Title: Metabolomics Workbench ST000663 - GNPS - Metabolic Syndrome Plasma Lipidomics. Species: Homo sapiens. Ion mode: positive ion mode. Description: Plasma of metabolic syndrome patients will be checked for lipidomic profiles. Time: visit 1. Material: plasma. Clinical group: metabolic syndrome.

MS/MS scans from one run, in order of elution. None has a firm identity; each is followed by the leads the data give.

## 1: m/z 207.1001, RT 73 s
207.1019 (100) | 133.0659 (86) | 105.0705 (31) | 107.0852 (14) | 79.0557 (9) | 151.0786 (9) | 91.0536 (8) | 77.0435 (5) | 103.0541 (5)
Best ion formula, uncertain: C12H15O3+. This spectrum alone may not be enough to confirm it. Estimated probability 0.74.
Peaks: 91.0536 C7H7+ | 103.0541 C8H7+ | 105.0705 C8H9+ | 107.0852 C8H11+ | 133.0659 C9H9O+ | 207.1019 C12H15O3+ precursor

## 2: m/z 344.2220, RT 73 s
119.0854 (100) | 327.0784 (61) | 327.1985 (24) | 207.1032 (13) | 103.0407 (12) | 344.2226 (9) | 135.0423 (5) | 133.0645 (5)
Best ion formula, uncertain: C21H30NO3+. Another ion of the same compound would help confirm this. Estimated probability 0.61.
Peaks: 119.0854 C9H11+ | 133.0645 C9H9O+ | 207.1032 C12H15O3+ | 344.2226 C21H30NO3+ precursor

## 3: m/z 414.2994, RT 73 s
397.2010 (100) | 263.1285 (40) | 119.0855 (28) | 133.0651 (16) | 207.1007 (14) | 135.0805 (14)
Best ion formula, uncertain: C26H40NO3+. Some main peaks are unassigned, so the spectrum may be mixed.

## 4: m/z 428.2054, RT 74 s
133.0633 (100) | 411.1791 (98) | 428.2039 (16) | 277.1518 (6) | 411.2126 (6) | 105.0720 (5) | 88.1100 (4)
Best ion formula, uncertain: C24H30NO6+. Another ion of the same compound would help confirm this.

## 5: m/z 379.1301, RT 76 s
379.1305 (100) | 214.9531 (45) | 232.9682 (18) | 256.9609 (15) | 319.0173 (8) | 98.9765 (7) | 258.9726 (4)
Best ion formula, uncertain: C21H24KO4+. Another ion of the same compound would help confirm this.

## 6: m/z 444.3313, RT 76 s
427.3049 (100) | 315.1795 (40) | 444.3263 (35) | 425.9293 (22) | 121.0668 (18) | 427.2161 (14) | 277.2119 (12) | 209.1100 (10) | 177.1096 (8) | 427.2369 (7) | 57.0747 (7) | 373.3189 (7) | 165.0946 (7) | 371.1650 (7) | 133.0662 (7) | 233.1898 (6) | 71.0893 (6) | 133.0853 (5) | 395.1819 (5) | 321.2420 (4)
Tentatively CC(C)(C)CC(C)(C)c1ccc(OCCOCCOCCOCCOCCO)cc1 (C24H42O6, [M+NH4]+). Class: Benzene and substituted derivatives. A better scan would help confirm this. Estimated probability 0.70.
Candidates for C24H42O6 [M+NH4]+, with the chance of each: CC(C)(C)CC(C)(C)c1ccc(OCCOCCOCCOCCOCCO)cc1 0.70 | CCCCCC(C)(C)c1ccc(OCCOCCOCCOCCOCCO)cc1 0.03 | not listed 0.27
Peaks: 233.1898 C16H25O+ | 315.1795 C16H27O6+ | 427.3049 C24H43O6+

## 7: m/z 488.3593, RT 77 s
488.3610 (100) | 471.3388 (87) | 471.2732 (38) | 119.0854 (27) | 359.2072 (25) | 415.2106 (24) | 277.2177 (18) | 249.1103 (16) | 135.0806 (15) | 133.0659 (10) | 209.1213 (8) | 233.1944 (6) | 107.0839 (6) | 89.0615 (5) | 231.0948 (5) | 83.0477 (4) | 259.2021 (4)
Best ion formula, uncertain: C26H50NO7+. A better scan would help confirm this.

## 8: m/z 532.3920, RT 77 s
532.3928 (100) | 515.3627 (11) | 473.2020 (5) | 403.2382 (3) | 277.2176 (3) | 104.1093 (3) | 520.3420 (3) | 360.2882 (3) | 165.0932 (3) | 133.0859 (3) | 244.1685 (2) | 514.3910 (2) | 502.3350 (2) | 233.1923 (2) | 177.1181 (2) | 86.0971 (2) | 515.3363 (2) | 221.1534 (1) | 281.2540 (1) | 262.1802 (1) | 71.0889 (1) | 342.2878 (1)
By mass alone: 86.0971 C5H12N+. No formula scored well. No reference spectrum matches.

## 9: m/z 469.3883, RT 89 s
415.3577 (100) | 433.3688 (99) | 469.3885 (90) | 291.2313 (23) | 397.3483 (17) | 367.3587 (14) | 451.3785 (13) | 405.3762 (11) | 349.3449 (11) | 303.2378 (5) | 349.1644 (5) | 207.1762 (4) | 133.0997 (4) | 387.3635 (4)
C28H53O5+; most likely C28H52O5 as [M+H]+. No structure assigned. Estimated probability 0.86.
Peaks: 367.3587 C24H47O2+ | 387.3635 C27H47O+ | 397.3483 C28H45O+ | 415.3577 C28H47O2+ | 433.3688 C28H49O3+ | 451.3785 C28H51O4+ | 469.3885 C28H53O5+ precursor

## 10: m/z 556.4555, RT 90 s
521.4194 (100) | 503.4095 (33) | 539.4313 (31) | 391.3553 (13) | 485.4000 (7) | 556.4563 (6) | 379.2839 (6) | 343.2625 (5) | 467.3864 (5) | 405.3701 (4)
Best ion formula, uncertain: C32H62NO6+. Estimated probability 0.59.
Candidates for C32H58O6 [M+NH4]+, with the chance of each: 13,20-dioxodotriacontanedioic acid, O=C(O)CCCCCCCCCCCC(=O)CCCCCCC(=O)CCCCCCCCCCCC(=O)O 0.34 | not listed 0.66
Peaks: 485.4000 C32H53O3+ | 503.4095 C32H55O4+ | 521.4194 C32H57O5+ | 539.4313 C32H59O6+ | 556.4563 C32H62NO6+ precursor

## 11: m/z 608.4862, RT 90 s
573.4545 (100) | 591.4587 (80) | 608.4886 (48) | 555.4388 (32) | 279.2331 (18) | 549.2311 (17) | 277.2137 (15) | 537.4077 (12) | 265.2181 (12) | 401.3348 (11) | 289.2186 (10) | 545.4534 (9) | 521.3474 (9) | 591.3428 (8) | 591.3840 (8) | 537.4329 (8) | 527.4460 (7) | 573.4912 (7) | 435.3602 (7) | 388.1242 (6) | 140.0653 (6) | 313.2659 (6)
Best ion formula, uncertain: C36H66NO6+.

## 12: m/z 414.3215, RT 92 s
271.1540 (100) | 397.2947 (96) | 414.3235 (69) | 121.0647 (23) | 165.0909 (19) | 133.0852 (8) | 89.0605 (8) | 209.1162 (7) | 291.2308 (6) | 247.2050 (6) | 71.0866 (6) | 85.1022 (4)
C23H44NO5+; most likely C23H40O5 as [M+NH4]+. No structure assigned. Estimated probability 0.96.
Candidates for C23H40O5 [M+NH4]+, with the chance of each: CCCCCCC(C)(C)c1ccc(OCCOCCOCCOCCO)cc1 0.30 | not listed 0.70
Peaks: 71.0866 C5H11+ | 85.1022 C6H13+ | 121.0647 C8H9O+ | 165.0909 C10H13O2+ | 271.1540 C14H23O5+ | 397.2947 C23H41O5+ | 414.3235 C23H44NO5+ precursor

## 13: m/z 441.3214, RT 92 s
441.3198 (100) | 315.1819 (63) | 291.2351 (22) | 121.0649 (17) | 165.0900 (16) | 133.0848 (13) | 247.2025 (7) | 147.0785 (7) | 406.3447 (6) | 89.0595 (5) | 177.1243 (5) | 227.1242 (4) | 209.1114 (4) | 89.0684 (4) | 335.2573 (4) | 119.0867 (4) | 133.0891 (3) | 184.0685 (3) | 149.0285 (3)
C25H45O6+; most likely C25H44O6 as [M+H]+. No structure assigned. A better scan would help confirm this. Estimated probability 0.87.
Candidates for C25H44O6 [M+H]+, with the chance of each: CCCCCCC(C)(C)c1ccc(OCCOCCOCCOCCOCCO)cc1 0.29 | CCCCCCCCCc1ccc(OCCOCCOCCOCCOCCO)cc1 0.28 | not listed 0.43
Peaks: 119.0867 C9H11+ | 121.0649 C8H9O+ | 315.1819 C16H27O6+ | 335.2573 C21H35O3+ | 441.3198 C25H45O6+ precursor

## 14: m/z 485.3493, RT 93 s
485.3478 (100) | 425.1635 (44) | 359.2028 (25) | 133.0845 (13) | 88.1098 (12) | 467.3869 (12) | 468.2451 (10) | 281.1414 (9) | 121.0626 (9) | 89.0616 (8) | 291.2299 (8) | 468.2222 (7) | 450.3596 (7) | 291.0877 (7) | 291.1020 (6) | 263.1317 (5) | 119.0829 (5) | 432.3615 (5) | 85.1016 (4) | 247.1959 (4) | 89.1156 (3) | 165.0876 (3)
Best ion formula, uncertain: C27H49O7+. A better scan would help confirm this.

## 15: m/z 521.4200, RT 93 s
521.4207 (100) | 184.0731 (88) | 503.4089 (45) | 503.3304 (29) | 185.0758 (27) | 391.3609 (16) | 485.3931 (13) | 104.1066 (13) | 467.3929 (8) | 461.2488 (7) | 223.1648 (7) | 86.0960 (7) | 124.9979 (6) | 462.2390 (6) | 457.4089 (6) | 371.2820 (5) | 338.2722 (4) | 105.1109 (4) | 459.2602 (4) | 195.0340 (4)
By mass alone: 104.1066 C5H14NO+, 86.0960 C5H12N+. No formula scored well. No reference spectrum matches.

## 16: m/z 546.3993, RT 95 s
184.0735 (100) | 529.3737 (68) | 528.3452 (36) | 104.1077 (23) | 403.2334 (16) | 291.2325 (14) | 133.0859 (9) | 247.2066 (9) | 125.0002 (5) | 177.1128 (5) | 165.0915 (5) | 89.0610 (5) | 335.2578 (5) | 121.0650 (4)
Neutral losses: NH3 to 529.3737. By mass alone: 104.1077 C5H14NO+. Commonly read as 104.1077 (choline), though other structures fit. No formula scored well. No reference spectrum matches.

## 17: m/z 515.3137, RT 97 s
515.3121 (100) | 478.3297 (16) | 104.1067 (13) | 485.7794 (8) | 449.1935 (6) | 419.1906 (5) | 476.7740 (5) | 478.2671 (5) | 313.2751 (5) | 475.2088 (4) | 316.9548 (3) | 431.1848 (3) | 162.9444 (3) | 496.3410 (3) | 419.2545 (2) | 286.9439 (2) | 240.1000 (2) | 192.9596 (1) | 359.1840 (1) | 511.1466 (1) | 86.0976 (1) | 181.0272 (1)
By mass alone: 104.1067 C5H14NO+, 86.0976 C5H12N+. Commonly read as 104.1067 (choline), though other structures fit. No formula scored well. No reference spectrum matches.

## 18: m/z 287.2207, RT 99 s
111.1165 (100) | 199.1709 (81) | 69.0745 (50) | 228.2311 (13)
The ion is C16H31O4+. A better scan would help confirm this.

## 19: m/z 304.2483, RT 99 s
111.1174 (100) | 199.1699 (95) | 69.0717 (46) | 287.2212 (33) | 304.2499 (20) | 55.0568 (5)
[M+NH4]+ of C16H30O4, probably 2,2,4-Trimethyl-1,3-pentadienol diisobutyrate, CC(C)C(=O)OCC(C)(C)C(OC(=O)C(C)C)C(C)C. Estimated probability 0.89.
Candidates for C16H30O4 [M+NH4]+, with the chance of each: 2,2,4-Trimethyl-1,3-pentadienol diisobutyrate, CC(C)C(=O)OCC(C)(C)C(OC(=O)C(C)C)C(C)C 0.89 | not listed 0.11
Peaks: 111.1174 C8H15+ | 199.1699 C12H23O2+ | 287.2212 C16H31O4+ | 304.2499 C16H34NO4+ precursor

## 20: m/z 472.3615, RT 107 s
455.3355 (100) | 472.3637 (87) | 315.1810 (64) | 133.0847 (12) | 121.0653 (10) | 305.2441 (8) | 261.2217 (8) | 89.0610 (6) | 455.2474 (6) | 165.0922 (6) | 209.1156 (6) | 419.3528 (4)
Best ion formula, uncertain: C26H50NO6+. This spectrum alone may not be enough to confirm it. Estimated probability 0.58.
Peaks: 121.0653 C8H9O+ | 165.0922 C10H13O2+ | 315.1810 C16H27O6+ | 455.3355 C26H47O6+ | 472.3637 C26H50NO6+ precursor

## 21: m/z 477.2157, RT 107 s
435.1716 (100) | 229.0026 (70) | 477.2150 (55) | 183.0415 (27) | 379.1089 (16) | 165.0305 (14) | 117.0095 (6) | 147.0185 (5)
Best ion formula, uncertain: C22H39O7P2+. Class: Benzene and substituted derivatives. Estimated probability 0.74.
Peaks: 165.0305 C5H10O4P+ | 229.0026 C5H11O6P2+ | 379.1089 C15H25O7P2+ | 435.1716 C19H33O7P2+ | 477.2150 C22H39O7P2+ precursor

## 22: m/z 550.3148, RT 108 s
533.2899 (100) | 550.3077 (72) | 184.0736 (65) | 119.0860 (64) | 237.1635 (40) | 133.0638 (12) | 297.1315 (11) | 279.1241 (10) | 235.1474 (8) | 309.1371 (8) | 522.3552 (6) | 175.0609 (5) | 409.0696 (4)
Neutral losses: NH3 to 533.2899. By mass alone: 119.0860 C9H11+. No formula scored well. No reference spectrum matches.
